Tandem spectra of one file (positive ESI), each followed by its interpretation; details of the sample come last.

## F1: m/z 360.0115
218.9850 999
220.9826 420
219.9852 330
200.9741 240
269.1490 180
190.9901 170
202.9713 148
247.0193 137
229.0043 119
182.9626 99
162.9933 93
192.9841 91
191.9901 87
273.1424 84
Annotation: Tentative formulas, best first: C11H10N3O9S+, score 0.09. Observed at 13 s.

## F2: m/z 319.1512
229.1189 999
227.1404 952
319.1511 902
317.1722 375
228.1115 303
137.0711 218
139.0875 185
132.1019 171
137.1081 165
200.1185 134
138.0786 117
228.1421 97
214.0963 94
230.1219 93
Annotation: Precursor loses C6H12O6 to 139.0875. Low-mass fragments fit 137.1081 C8H13N2+. Observed at 15 s.

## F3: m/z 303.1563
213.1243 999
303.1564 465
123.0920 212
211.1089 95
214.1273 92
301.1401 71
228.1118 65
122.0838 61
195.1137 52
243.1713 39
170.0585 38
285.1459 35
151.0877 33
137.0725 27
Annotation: C13H23N2O6+; most likely C13H22N2O6 as [M+H]+. No structure assigned. Observed at 16 s.
Peak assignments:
  123.0920: C7H11N2+
  195.1137: C10H15N2O2+
  211.1089: C10H15N2O3+ (C3H8O3 lost)
  213.1243: C10H17N2O3+ (C3H6O3 lost)
  303.1564: C13H23N2O6+ precursor
Structure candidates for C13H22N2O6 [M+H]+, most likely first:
  5% CC(c1cnc(CC(O)C(O)CO)cn1)C(O)C(O)CO
  3% Palythinol, COC1=C(NC(C)CO)CC(O)(CO)CC1=NCC(=O)O
  3% COC1=C(NCC(C)O)CC(O)(CO)CC1=NCC(=O)O
  89% not listed

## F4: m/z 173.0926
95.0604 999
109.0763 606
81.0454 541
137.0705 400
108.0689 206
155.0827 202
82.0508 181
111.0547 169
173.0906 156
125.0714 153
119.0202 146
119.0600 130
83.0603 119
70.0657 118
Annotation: Tentatively 4-(1H-imidazol-5-yl)butane-1,2,3-triol, OCC(O)C(O)Cc1cnc[nH]1 (C7H12N2O3, [M+H]+). Observed at 19 s.
Peak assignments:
  70.0657: C4H8N+
  81.0454: C4H5N2+ (C3H8O3 lost)
  83.0603: C4H7N2+ (C3H6O3 lost)
  95.0604: C5H7N2+ (C2H6O3 lost)
  109.0763: C6H9N2+ (CH2O2 + H2O lost)
  111.0547: C5H7N2O+ (C2H6O2 lost)
  119.0600: C7H7N2+ (3 H2O lost)
  125.0714: C6H9N2O+ (CH4O2 lost)
  137.0705: C7H9N2O+ (2 H2O lost)
  155.0827: C7H11N2O2+ (H2O lost)
  173.0906: C7H13N2O3+ precursor
Structure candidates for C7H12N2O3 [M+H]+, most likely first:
  57% 4-(1H-imidazol-5-yl)butane-1,2,3-triol, OCC(O)C(O)Cc1cnc[nH]1
  43% not listed

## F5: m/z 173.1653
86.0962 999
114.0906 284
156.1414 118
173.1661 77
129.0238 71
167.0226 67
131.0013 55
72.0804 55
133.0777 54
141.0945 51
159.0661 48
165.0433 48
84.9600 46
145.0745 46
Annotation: C9H21N2O+; most likely C9H20N2O as [M+H]+. No structure assigned. A better scan would help confirm this. Observed at 29 s.
Peak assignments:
  72.0804: C4H10N+
  86.0962: C5H12N+ (C4H9NO lost)
  114.0906: C6H12NO+ (C3H9N lost)
  173.1661: C9H21N2O+ precursor

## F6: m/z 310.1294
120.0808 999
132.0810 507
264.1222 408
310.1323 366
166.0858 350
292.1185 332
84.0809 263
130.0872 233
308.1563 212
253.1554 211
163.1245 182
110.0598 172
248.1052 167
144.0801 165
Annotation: Tentative composition C15H20NO6+. Observed at 32 s.
Peak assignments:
  84.0809: C5H10N+
  110.0598: C6H8NO+
  120.0808: C8H10N+
  130.0872: C6H12NO2+
  132.0810: C9H10N+
  144.0801: C10H10N+
  166.0858: C9H12NO2+
  264.1222: C14H18NO4+ (CH2O2 lost)
  292.1185: C15H18NO5+ (H2O lost)

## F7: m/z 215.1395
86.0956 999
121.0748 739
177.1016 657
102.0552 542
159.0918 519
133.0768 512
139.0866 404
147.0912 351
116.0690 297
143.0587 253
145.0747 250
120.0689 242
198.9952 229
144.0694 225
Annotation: Tentative composition C10H19N2O3+. A better scan would help confirm this. Observed at 35 s.
Peak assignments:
  86.0956: C5H12N+
  102.0552: C4H8NO2+
  116.0690: C5H10NO2+ (C5H9NO lost)
  121.0748: C7H9N2+ (C3H10O3 lost)
  133.0768: C8H9N2+ (C2H10O3 lost)
  139.0866: C7H11N2O+ (C3H8O2 lost)
  145.0747: C9H9N2+ (CH10O3 lost)
  147.0912: C9H11N2+ (CH8O3 lost)
Structure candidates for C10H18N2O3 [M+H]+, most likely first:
  11% Valylproline, CC(C)C(N)C(=O)N1CCCC1C(=O)O
  89% not listed

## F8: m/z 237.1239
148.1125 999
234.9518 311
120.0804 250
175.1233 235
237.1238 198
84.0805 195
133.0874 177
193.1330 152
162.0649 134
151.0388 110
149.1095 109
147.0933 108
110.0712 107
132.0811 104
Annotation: Tentative composition C12H17N2O3+. A better scan would help confirm this. Observed at 37 s.
Peak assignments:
  84.0805: C5H10N+
  120.0804: C8H10N+
  132.0811: C9H10N+
  148.1125: C10H14N+ (C2H3NO3 lost)
  151.0388: C8H7O3+ (C4H10N2 lost)
  175.1233: C11H15N2+ (CH2O3 lost)
  193.1330: C11H17N2O+ (CO2 lost)
  237.1238: C12H17N2O3+ precursor

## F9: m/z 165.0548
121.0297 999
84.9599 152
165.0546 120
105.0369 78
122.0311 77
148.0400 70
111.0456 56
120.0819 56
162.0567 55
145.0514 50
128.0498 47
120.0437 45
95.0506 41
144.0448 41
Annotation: Tentative composition C9H9O3+. May be an in-source fragment. Observed at 39 s.
Peak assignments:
  95.0506: C6H7O+ (C3H2O2 lost)
  111.0456: C6H7O2+ (C3H2O lost)
  121.0297: C7H5O2+ (C2H4O lost)
  165.0546: C9H9O3+ precursor

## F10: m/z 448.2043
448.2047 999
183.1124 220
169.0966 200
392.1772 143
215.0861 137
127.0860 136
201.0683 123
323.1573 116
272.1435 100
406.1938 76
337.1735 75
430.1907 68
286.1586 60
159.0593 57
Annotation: Precursor loses C2H2O to 406.1938. Tentative formulas, best first: C26H30N3O2S+, score 0.27. Observed at 42 s.

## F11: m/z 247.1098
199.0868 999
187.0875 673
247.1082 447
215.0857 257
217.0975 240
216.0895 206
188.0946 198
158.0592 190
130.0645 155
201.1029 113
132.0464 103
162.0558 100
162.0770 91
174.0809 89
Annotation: Probably not a sample metabolite as such: calcium adduct ion, CaC9H21NO4+. Observed at 42 s.

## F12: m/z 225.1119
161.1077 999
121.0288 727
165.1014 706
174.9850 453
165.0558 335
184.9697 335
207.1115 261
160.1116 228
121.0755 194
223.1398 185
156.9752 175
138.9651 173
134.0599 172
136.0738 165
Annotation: No confident match or formula. Observed at 48 s.

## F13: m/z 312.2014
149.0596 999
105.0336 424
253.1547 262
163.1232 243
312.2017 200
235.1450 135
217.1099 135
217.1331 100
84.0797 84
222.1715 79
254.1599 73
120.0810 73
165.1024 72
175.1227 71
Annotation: Low-mass fragments fit 84.0797 C5H10N+. Observed at 50 s.

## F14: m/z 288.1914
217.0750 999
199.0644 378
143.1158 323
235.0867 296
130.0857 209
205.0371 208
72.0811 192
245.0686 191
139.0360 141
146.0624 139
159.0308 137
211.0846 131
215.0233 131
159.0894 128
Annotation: Low-mass fragments fit 72.0811 C4H10N+. Observed at 60 s.

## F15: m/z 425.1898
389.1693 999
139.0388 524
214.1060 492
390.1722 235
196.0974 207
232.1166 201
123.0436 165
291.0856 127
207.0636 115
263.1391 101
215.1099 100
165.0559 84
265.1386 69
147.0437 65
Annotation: Precursor loses 2 H2O to 389.1693, C6H10O5 to 263.1391. Observed at 68 s.

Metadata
Organism: Homo sapiens
MS platform: impact
Study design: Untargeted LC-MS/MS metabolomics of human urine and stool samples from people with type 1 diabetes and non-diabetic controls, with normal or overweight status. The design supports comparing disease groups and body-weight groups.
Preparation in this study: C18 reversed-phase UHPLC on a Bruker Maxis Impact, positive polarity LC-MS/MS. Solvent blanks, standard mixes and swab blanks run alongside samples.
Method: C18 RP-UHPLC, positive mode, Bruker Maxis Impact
Material: Urine
Study: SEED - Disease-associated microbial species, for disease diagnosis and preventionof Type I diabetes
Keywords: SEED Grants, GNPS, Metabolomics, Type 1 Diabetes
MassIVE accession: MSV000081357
